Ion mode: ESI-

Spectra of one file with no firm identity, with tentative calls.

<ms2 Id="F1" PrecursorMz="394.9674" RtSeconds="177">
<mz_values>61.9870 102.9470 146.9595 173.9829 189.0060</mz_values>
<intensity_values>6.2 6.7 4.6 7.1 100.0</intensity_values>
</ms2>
Formula candidates: C15H9BrFN2O5-, score 0.08.

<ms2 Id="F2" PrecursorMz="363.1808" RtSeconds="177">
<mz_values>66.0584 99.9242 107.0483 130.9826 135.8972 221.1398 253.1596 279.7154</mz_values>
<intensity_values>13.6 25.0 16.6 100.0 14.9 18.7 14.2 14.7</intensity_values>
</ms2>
Tentative composition C20H27O6-. Much of the strong signal is not assigned to this ion.

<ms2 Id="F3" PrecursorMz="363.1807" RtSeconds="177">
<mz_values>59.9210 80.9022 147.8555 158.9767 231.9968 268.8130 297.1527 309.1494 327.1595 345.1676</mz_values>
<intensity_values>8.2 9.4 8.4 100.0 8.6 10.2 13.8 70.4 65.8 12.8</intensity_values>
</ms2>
Likely formula C20H28O6 ([M-H]-, ion C20H27O6-).

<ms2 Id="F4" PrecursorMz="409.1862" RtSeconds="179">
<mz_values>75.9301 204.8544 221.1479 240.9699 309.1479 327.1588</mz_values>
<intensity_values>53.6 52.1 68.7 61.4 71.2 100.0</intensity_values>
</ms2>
Tentative composition C21H29O8-. Much of the strong signal is not assigned to this ion.

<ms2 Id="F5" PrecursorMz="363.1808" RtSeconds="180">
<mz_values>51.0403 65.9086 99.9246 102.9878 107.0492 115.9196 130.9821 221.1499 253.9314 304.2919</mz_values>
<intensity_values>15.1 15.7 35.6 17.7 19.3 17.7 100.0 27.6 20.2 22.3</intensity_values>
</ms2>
Tentative composition C20H27O6-. Much of the strong signal is not assigned to this ion.

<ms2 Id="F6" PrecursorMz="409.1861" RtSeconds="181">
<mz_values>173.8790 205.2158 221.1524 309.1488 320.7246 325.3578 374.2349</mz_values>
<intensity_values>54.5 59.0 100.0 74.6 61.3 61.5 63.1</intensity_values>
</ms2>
Tentative composition C21H29O8-. Much of the strong signal is not assigned to this ion.

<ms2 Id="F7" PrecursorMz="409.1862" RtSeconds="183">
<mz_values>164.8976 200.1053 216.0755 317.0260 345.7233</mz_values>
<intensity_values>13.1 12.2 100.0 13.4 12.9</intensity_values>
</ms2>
Tentative composition C21H29O8-. This scan alone may not settle the call. Much of the strong signal is not assigned to this ion.

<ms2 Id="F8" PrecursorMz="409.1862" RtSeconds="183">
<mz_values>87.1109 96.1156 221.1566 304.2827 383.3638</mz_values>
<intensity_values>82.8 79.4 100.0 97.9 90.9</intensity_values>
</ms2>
Tentative composition C21H29O8-. This scan alone may not settle the call. Much of the strong signal is not assigned to this ion.

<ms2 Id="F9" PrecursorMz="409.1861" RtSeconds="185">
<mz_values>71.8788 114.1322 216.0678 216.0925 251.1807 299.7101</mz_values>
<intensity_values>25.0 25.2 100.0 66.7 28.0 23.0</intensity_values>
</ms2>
Tentative composition C21H29O8-. This scan alone may not settle the call. Much of the strong signal is not assigned to this ion.

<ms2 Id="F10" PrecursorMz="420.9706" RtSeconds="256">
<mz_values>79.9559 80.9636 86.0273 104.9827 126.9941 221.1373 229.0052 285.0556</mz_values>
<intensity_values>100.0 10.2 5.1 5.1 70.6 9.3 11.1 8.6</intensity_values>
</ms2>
[M-H]- of C19H12Cl2O5S; best candidate, uncertain: Chlorophenol red, O=S1(=O)OC(c2ccc(O)c(Cl)c2)(c2ccc(O)c(Cl)c2)c2ccccc21. Likely class: Benzofurans.
Ranked candidates for C19H12Cl2O5S [M-H]-: Chlorophenol red, O=S1(=O)OC(c2ccc(O)c(Cl)c2)(c2ccc(O)c(Cl)c2)c2ccccc21, p=0.52 | O=C1C=CC(=C(c2ccc(O)c(Cl)c2)c2ccccc2S(=O)(=O)O)C=C1Cl, p=0.24 | other, p=0.24
Fragment ions: 80.9636 HO3S- | 104.9827 C2HO5- | 126.9941 C6H4ClO-

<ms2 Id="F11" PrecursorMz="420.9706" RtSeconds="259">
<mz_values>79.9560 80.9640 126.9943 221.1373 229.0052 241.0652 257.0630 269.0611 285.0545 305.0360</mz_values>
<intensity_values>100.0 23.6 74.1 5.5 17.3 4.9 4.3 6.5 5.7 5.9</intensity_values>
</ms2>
[M-H]- of C19H12Cl2O5S; best candidate, uncertain: Chlorophenol red, O=S1(=O)OC(c2ccc(O)c(Cl)c2)(c2ccc(O)c(Cl)c2)c2ccccc21. Likely class: Benzofurans.
Ranked candidates for C19H12Cl2O5S [M-H]-: Chlorophenol red, O=S1(=O)OC(c2ccc(O)c(Cl)c2)(c2ccc(O)c(Cl)c2)c2ccccc21, p=0.52 | O=C1C=CC(=C(c2ccc(O)c(Cl)c2)c2ccccc2S(=O)(=O)O)C=C1Cl, p=0.24 | other, p=0.24
Fragment ions: 80.9640 HO3S- | 126.9943 C6H4ClO-

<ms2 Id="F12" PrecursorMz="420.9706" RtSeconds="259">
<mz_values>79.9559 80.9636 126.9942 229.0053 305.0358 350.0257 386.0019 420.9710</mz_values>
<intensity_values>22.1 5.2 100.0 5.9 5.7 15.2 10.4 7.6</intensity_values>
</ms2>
Likely formula C19H12Cl2O5S ([M-H]-, ion C19H11Cl2O5S-). Likely class: Benzofurans. This scan alone may not settle the call.
Ranked candidates for C19H12Cl2O5S [M-H]-: Chlorophenol red, O=S1(=O)OC(c2ccc(O)c(Cl)c2)(c2ccc(O)c(Cl)c2)c2ccccc21, p=0.46 | O=C1C=CC(=C(c2ccc(O)c(Cl)c2)c2ccccc2S(=O)(=O)O)C=C1Cl, p=0.22 | other, p=0.32
Fragment ions: 80.9636 HO3S- | 126.9942 C6H4ClO-

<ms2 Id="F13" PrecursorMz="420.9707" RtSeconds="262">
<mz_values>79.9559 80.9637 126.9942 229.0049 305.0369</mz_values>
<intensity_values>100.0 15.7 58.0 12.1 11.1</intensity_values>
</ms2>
[M-H]- of C19H12Cl2O5S; best candidate, uncertain: Chlorophenol red, O=S1(=O)OC(c2ccc(O)c(Cl)c2)(c2ccc(O)c(Cl)c2)c2ccccc21. Likely class: Benzofurans.
Ranked candidates for C19H12Cl2O5S [M-H]-: Chlorophenol red, O=S1(=O)OC(c2ccc(O)c(Cl)c2)(c2ccc(O)c(Cl)c2)c2ccccc21, p=0.52 | O=C1C=CC(=C(c2ccc(O)c(Cl)c2)c2ccccc2S(=O)(=O)O)C=C1Cl, p=0.24 | other, p=0.24
Fragment ions: 80.9637 HO3S- | 126.9942 C6H4ClO-

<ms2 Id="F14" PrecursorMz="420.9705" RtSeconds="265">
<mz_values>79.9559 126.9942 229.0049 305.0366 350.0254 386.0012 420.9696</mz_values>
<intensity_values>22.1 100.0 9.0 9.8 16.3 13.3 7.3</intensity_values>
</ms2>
Likely formula C19H12Cl2O5S ([M-H]-, ion C19H11Cl2O5S-). Likely class: Benzofurans. This scan alone may not settle the call.
Ranked candidates for C19H12Cl2O5S [M-H]-: Chlorophenol red, O=S1(=O)OC(c2ccc(O)c(Cl)c2)(c2ccc(O)c(Cl)c2)c2ccccc21, p=0.46 | O=C1C=CC(=C(c2ccc(O)c(Cl)c2)c2ccccc2S(=O)(=O)O)C=C1Cl, p=0.22 | other, p=0.32
Fragment ions: 126.9942 C6H4ClO- | 420.9696 precursor

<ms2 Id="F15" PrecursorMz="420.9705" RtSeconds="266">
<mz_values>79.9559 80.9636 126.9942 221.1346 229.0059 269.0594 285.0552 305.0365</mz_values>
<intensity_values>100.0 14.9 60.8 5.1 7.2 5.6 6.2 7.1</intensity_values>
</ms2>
[M-H]- of C19H12Cl2O5S; best candidate, uncertain: Chlorophenol red, O=S1(=O)OC(c2ccc(O)c(Cl)c2)(c2ccc(O)c(Cl)c2)c2ccccc21. Likely class: Benzofurans.
Ranked candidates for C19H12Cl2O5S [M-H]-: Chlorophenol red, O=S1(=O)OC(c2ccc(O)c(Cl)c2)(c2ccc(O)c(Cl)c2)c2ccccc21, p=0.52 | O=C1C=CC(=C(c2ccc(O)c(Cl)c2)c2ccccc2S(=O)(=O)O)C=C1Cl, p=0.24 | other, p=0.24
Fragment ions: 80.9636 HO3S- | 126.9942 C6H4ClO-

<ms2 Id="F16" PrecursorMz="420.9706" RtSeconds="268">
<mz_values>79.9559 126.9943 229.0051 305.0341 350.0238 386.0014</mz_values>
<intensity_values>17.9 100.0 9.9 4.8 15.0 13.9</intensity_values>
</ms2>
Likely formula C19H12Cl2O5S ([M-H]-, ion C19H11Cl2O5S-). Likely class: Benzofurans. This scan alone may not settle the call.
Ranked candidates for C19H12Cl2O5S [M-H]-: Chlorophenol red, O=S1(=O)OC(c2ccc(O)c(Cl)c2)(c2ccc(O)c(Cl)c2)c2ccccc21, p=0.43 | other, p=0.57
Fragment ions: 126.9943 C6H4ClO- | 305.0341 C19H10ClO2-

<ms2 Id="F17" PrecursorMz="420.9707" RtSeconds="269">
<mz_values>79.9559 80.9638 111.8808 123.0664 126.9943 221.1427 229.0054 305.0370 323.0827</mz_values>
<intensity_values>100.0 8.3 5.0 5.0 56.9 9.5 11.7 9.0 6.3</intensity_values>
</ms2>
[M-H]- of C19H12Cl2O5S; best candidate, uncertain: Chlorophenol red, O=S1(=O)OC(c2ccc(O)c(Cl)c2)(c2ccc(O)c(Cl)c2)c2ccccc21. Likely class: Benzofurans.
Ranked candidates for C19H12Cl2O5S [M-H]-: Chlorophenol red, O=S1(=O)OC(c2ccc(O)c(Cl)c2)(c2ccc(O)c(Cl)c2)c2ccccc21, p=0.52 | O=C1C=CC(=C(c2ccc(O)c(Cl)c2)c2ccccc2S(=O)(=O)O)C=C1Cl, p=0.24 | other, p=0.24
Fragment ions: 80.9638 HO3S- | 126.9943 C6H4ClO-

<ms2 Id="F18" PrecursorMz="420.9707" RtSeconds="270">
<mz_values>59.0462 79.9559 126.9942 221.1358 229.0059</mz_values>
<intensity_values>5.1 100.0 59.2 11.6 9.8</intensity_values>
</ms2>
[M-H]- of C19H12Cl2O5S; best candidate, uncertain: Chlorophenol red, O=S1(=O)OC(c2ccc(O)c(Cl)c2)(c2ccc(O)c(Cl)c2)c2ccccc21. Likely class: Benzofurans.
Ranked candidates for C19H12Cl2O5S [M-H]-: Chlorophenol red, O=S1(=O)OC(c2ccc(O)c(Cl)c2)(c2ccc(O)c(Cl)c2)c2ccccc21, p=0.52 | O=C1C=CC(=C(c2ccc(O)c(Cl)c2)c2ccccc2S(=O)(=O)O)C=C1Cl, p=0.24 | other, p=0.24
Fragment ions: 126.9942 C6H4ClO-

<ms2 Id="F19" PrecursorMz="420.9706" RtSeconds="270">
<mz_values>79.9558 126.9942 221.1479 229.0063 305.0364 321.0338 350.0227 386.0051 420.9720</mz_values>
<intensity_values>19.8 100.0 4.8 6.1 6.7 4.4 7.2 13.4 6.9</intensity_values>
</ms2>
[M-H]- of C19H12Cl2O5S; best candidate, uncertain: Chlorophenol red, O=S1(=O)OC(c2ccc(O)c(Cl)c2)(c2ccc(O)c(Cl)c2)c2ccccc21. Likely class: Benzofurans.
Ranked candidates for C19H12Cl2O5S [M-H]-: Chlorophenol red, O=S1(=O)OC(c2ccc(O)c(Cl)c2)(c2ccc(O)c(Cl)c2)c2ccccc21, p=0.56 | O=C1C=CC(=C(c2ccc(O)c(Cl)c2)c2ccccc2S(=O)(=O)O)C=C1Cl, p=0.26 | other, p=0.18
Fragment ions: 126.9942 C6H4ClO-

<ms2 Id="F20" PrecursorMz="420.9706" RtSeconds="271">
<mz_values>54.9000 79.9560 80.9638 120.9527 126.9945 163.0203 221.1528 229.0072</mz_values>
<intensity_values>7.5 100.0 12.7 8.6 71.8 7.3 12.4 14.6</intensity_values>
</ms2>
[M-H]- of C19H12Cl2O5S; best candidate, uncertain: Chlorophenol red, O=S1(=O)OC(c2ccc(O)c(Cl)c2)(c2ccc(O)c(Cl)c2)c2ccccc21. Likely class: Benzofurans.
Ranked candidates for C19H12Cl2O5S [M-H]-: Chlorophenol red, O=S1(=O)OC(c2ccc(O)c(Cl)c2)(c2ccc(O)c(Cl)c2)c2ccccc21, p=0.51 | O=C1C=CC(=C(c2ccc(O)c(Cl)c2)c2ccccc2S(=O)(=O)O)C=C1Cl, p=0.24 | other, p=0.25
Fragment ions: 80.9638 HO3S- | 126.9945 C6H4ClO- | 163.0203 C9H7OS-

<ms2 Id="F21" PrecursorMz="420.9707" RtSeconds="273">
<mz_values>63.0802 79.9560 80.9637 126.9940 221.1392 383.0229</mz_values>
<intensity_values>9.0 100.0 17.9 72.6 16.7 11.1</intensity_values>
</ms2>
[M-H]- of C19H12Cl2O5S; best candidate, uncertain: Chlorophenol red, O=S1(=O)OC(c2ccc(O)c(Cl)c2)(c2ccc(O)c(Cl)c2)c2ccccc21. Likely class: Benzofurans.
Ranked candidates for C19H12Cl2O5S [M-H]-: Chlorophenol red, O=S1(=O)OC(c2ccc(O)c(Cl)c2)(c2ccc(O)c(Cl)c2)c2ccccc21, p=0.51 | O=C1C=CC(=C(c2ccc(O)c(Cl)c2)c2ccccc2S(=O)(=O)O)C=C1Cl, p=0.24 | other, p=0.25
Fragment ions: 80.9637 HO3S- | 126.9940 C6H4ClO-

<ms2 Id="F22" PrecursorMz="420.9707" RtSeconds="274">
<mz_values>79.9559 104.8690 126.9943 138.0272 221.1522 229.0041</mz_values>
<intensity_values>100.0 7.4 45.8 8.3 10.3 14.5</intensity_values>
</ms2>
[M-H]- of C19H12Cl2O5S; best candidate, uncertain: Chlorophenol red, O=S1(=O)OC(c2ccc(O)c(Cl)c2)(c2ccc(O)c(Cl)c2)c2ccccc21. Likely class: Benzofurans.
Ranked candidates for C19H12Cl2O5S [M-H]-: Chlorophenol red, O=S1(=O)OC(c2ccc(O)c(Cl)c2)(c2ccc(O)c(Cl)c2)c2ccccc21, p=0.51 | O=C1C=CC(=C(c2ccc(O)c(Cl)c2)c2ccccc2S(=O)(=O)O)C=C1Cl, p=0.24 | other, p=0.25
Fragment ions: 126.9943 C6H4ClO- | 229.0041 C13H6ClO2-

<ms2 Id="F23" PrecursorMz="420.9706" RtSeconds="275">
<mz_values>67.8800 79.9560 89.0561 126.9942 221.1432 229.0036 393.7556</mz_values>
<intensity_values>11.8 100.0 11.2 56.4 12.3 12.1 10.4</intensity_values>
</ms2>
[M-H]- of C19H12Cl2O5S; best candidate, uncertain: Chlorophenol red, O=S1(=O)OC(c2ccc(O)c(Cl)c2)(c2ccc(O)c(Cl)c2)c2ccccc21. Likely class: Benzofurans.
Ranked candidates for C19H12Cl2O5S [M-H]-: Chlorophenol red, O=S1(=O)OC(c2ccc(O)c(Cl)c2)(c2ccc(O)c(Cl)c2)c2ccccc21, p=0.51 | O=C1C=CC(=C(c2ccc(O)c(Cl)c2)c2ccccc2S(=O)(=O)O)C=C1Cl, p=0.24 | other, p=0.25
Fragment ions: 126.9942 C6H4ClO- | 229.0036 C13H6ClO2-

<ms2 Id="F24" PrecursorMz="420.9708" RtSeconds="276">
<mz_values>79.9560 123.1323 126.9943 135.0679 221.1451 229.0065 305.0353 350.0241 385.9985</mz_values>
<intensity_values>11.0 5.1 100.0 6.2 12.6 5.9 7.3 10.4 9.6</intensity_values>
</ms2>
[M-H]- of C19H12Cl2O5S; best candidate, uncertain: Chlorophenol red, O=S1(=O)OC(c2ccc(O)c(Cl)c2)(c2ccc(O)c(Cl)c2)c2ccccc21. Likely class: Benzofurans.
Ranked candidates for C19H12Cl2O5S [M-H]-: Chlorophenol red, O=S1(=O)OC(c2ccc(O)c(Cl)c2)(c2ccc(O)c(Cl)c2)c2ccccc21, p=0.55 | O=C1C=CC(=C(c2ccc(O)c(Cl)c2)c2ccccc2S(=O)(=O)O)C=C1Cl, p=0.26 | other, p=0.19
Fragment ions: 126.9943 C6H4ClO-

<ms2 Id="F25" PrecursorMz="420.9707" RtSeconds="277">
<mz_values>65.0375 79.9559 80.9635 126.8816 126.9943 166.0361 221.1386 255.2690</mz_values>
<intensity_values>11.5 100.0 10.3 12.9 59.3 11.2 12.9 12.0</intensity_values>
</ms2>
[M-H]- of C19H12Cl2O5S; best candidate, uncertain: Chlorophenol red, O=S1(=O)OC(c2ccc(O)c(Cl)c2)(c2ccc(O)c(Cl)c2)c2ccccc21. Likely class: Benzofurans.
Ranked candidates for C19H12Cl2O5S [M-H]-: Chlorophenol red, O=S1(=O)OC(c2ccc(O)c(Cl)c2)(c2ccc(O)c(Cl)c2)c2ccccc21, p=0.50 | O=C1C=CC(=C(c2ccc(O)c(Cl)c2)c2ccccc2S(=O)(=O)O)C=C1Cl, p=0.24 | other, p=0.26
Fragment ions: 80.9635 HO3S- | 126.9943 C6H4ClO-

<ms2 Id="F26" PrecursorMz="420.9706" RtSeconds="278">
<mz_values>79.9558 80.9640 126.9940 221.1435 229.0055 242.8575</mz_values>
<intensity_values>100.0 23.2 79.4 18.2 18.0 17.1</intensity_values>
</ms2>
[M-H]- of C19H12Cl2O5S; best candidate, uncertain: Chlorophenol red, O=S1(=O)OC(c2ccc(O)c(Cl)c2)(c2ccc(O)c(Cl)c2)c2ccccc21. Likely class: Benzofurans.
Ranked candidates for C19H12Cl2O5S [M-H]-: Chlorophenol red, O=S1(=O)OC(c2ccc(O)c(Cl)c2)(c2ccc(O)c(Cl)c2)c2ccccc21, p=0.52 | O=C1C=CC(=C(c2ccc(O)c(Cl)c2)c2ccccc2S(=O)(=O)O)C=C1Cl, p=0.24 | other, p=0.24
Fragment ions: 80.9640 HO3S- | 126.9940 C6H4ClO-

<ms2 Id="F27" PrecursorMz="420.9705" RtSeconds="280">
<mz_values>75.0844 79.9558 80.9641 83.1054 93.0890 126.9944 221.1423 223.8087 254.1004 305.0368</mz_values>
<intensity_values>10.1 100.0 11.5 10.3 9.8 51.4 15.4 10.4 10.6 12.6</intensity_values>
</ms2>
Likely formula C19H12Cl2O5S ([M-H]-, ion C19H11Cl2O5S-). Likely class: Benzofurans. This scan alone may not settle the call.
Ranked candidates for C19H12Cl2O5S [M-H]-: Chlorophenol red, O=S1(=O)OC(c2ccc(O)c(Cl)c2)(c2ccc(O)c(Cl)c2)c2ccccc21, p=0.43 | other, p=0.57
Fragment ions: 80.9641 HO3S- | 126.9944 C6H4ClO-

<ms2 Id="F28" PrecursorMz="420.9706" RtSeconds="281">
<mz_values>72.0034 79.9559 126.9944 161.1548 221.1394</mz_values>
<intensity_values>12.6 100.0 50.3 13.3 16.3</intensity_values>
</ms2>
[M-H]- of C19H12Cl2O5S; a weak lead is Chlorophenol red, O=S1(=O)OC(c2ccc(O)c(Cl)c2)(c2ccc(O)c(Cl)c2)c2ccccc21 or something close to it. Likely class: Benzofurans.
Ranked candidates for C19H12Cl2O5S [M-H]-: Chlorophenol red, O=S1(=O)OC(c2ccc(O)c(Cl)c2)(c2ccc(O)c(Cl)c2)c2ccccc21, p=0.41 | O=C1C=CC(=C(c2ccc(O)c(Cl)c2)c2ccccc2S(=O)(=O)O)C=C1Cl, p=0.26 | other, p=0.33
Fragment ions: 126.9944 C6H4ClO-

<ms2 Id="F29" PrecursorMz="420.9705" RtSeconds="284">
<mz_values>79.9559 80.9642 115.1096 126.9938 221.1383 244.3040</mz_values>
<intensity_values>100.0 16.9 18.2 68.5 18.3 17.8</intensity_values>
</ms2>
[M-H]- of C19H12Cl2O5S; best candidate, uncertain: Chlorophenol red, O=S1(=O)OC(c2ccc(O)c(Cl)c2)(c2ccc(O)c(Cl)c2)c2ccccc21. Likely class: Benzofurans.
Ranked candidates for C19H12Cl2O5S [M-H]-: Chlorophenol red, O=S1(=O)OC(c2ccc(O)c(Cl)c2)(c2ccc(O)c(Cl)c2)c2ccccc21, p=0.51 | O=C1C=CC(=C(c2ccc(O)c(Cl)c2)c2ccccc2S(=O)(=O)O)C=C1Cl, p=0.24 | other, p=0.25
Fragment ions: 80.9642 HO3S- | 126.9938 C6H4ClO-

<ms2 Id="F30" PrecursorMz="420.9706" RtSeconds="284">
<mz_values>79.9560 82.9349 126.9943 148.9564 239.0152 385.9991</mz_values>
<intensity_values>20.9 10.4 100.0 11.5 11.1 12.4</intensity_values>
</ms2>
[M-H]- of C19H12Cl2O5S; best candidate, uncertain: Chlorophenol red, O=S1(=O)OC(c2ccc(O)c(Cl)c2)(c2ccc(O)c(Cl)c2)c2ccccc21. Likely class: Benzofurans.
Ranked candidates for C19H12Cl2O5S [M-H]-: Chlorophenol red, O=S1(=O)OC(c2ccc(O)c(Cl)c2)(c2ccc(O)c(Cl)c2)c2ccccc21, p=0.54 | O=C1C=CC(=C(c2ccc(O)c(Cl)c2)c2ccccc2S(=O)(=O)O)C=C1Cl, p=0.26 | other, p=0.20
Fragment ions: 82.9349 ClOS- | 126.9943 C6H4ClO-
